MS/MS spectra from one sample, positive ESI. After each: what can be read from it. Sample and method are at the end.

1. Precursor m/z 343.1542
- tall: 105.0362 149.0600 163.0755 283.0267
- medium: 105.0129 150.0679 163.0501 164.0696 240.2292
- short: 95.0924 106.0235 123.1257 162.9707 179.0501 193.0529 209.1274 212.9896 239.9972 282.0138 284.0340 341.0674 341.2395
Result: Likely Di(propylene glycol) dibenzoate, CC(COCC(C)OC(=O)c1ccccc1)OC(=O)c1ccccc1 or a close isomer (C20H22O5, [M+H]+). Class: Benzene and substituted derivatives. Estimated probability 0.75. It comes off at 330 s.
Assigned peaks: 179.0501 C13H7O+ (C7H16O4 lost) | 163.0755 C10H11O2+ (C10H12O3 lost) | 149.0600 C9H9O2+ (C11H14O3 lost)
Possible structures for C20H22O5 [M+H]+ (probability): Di(propylene glycol) dibenzoate, CC(COCC(C)OC(=O)c1ccccc1)OC(=O)c1ccccc1 0.43 | 2-(2-benzoyloxypropoxy)propyl benzoate, CC(COC(=O)c1ccccc1)OCC(C)OC(=O)c1ccccc1 0.03 | other 0.54

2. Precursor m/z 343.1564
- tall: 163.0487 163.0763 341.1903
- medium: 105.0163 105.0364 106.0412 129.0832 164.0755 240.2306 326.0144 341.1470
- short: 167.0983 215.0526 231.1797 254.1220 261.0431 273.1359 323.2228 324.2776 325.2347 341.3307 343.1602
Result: Tentatively Di(propylene glycol) dibenzoate, CC(COCC(C)OC(=O)c1ccccc1)OC(=O)c1ccccc1 or a related isomer (C20H22O5, [M+H]+). A better scan would help confirm this. Estimated probability 0.64. It comes off at 316 s.
Assigned peaks: 163.0763 C10H11O2+ (C10H12O3 lost)
Possible structures for C20H22O5 [M+H]+ (probability): Di(propylene glycol) dibenzoate, CC(COCC(C)OC(=O)c1ccccc1)OC(=O)c1ccccc1 0.44 | 2-(2-benzoyloxypropoxy)propyl benzoate, CC(COC(=O)c1ccccc1)OCC(C)OC(=O)c1ccccc1 0.07 | 3-(3-benzoyloxypropoxy)propyl benzoate, O=C(OCCCOCCCOC(=O)c1ccccc1)c1ccccc1 0.05 | other 0.44

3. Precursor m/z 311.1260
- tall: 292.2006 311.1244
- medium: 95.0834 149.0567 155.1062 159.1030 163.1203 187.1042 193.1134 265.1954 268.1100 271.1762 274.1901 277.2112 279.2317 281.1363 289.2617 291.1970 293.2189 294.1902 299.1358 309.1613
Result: Best ion formula, uncertain: C14H19N2O6+. The call may need more than this one scan. It comes off at 315 s.

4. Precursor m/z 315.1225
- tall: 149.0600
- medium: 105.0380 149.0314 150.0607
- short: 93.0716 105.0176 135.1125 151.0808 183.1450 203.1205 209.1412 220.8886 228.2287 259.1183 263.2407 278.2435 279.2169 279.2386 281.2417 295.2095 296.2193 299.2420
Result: Likely Diethylene glycol dibenzoate, O=C(OCCOCCOC(=O)c1ccccc1)c1ccccc1 (C18H18O5, [M+H]+). A better scan would help confirm this. Estimated probability 0.87. It comes off at 322 s.
Assigned peaks: 149.0600 C9H9O2+ (*CCOC(=O)c1ccccc1)
Possible structures for C18H18O5 [M+H]+ (probability): Diethylene glycol dibenzoate, O=C(OCCOCCOC(=O)c1ccccc1)c1ccccc1 0.87 | other 0.13

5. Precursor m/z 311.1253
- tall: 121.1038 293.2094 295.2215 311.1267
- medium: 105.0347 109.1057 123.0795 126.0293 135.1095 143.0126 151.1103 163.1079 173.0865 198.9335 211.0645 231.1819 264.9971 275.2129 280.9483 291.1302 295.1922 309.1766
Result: Best ion formula, uncertain: C14H19N2O6+. The call may need more than this one scan. It comes off at 314 s.

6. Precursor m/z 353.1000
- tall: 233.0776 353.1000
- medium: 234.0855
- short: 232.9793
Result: Best ion formula, uncertain: C18H18NaO6+. Estimated probability 0.62. It comes off at 336 s.
Assigned peaks: 353.1000 C18H18NaO6+ precursor | 233.0776 C11H14NaO4+ (C7H4O2 lost)

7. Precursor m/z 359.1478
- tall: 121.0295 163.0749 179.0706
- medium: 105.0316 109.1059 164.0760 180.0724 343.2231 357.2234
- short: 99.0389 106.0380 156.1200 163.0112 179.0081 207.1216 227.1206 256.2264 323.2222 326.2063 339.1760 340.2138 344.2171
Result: C20H23O6+; most likely C20H22O6 as [M+H]+. No structure assigned. A better scan would help confirm this. Estimated probability 0.76. It comes off at 314 s.
Assigned peaks: 179.0706 C10H11O3+ (C10H12O3 lost) | 163.0749 C10H11O2+ (C10H12O4 lost) | 121.0295 C7H5O2+

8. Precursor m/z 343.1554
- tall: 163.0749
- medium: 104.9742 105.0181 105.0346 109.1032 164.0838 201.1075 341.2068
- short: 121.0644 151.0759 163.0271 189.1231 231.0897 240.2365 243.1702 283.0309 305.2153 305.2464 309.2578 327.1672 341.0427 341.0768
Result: Tentatively Di(propylene glycol) dibenzoate, CC(COCC(C)OC(=O)c1ccccc1)OC(=O)c1ccccc1 (C20H22O5, [M+H]+). Estimated probability 0.52. It comes off at 319 s.
Assigned peaks: 163.0749 C10H11O2+ (C10H12O3 lost) | 121.0644 C8H9O+ | 105.0346 C7H5O+ | 105.0181 C3H5O4+
Possible structures for C20H22O5 [M+H]+ (probability): Di(propylene glycol) dibenzoate, CC(COCC(C)OC(=O)c1ccccc1)OC(=O)c1ccccc1 0.52 | 2-(2-benzoyloxypropoxy)propyl benzoate, CC(COC(=O)c1ccccc1)OCC(C)OC(=O)c1ccccc1 0.05 | other 0.43

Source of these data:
Species: Homo sapiens
Instrument: maXis
Sample metadata: clinical group: deceased; material: skin swab; treatment: decomposition of donor body outdoors; extract: 80% methanol; method: reverse phase C18, positive ESI, maXis II
Title: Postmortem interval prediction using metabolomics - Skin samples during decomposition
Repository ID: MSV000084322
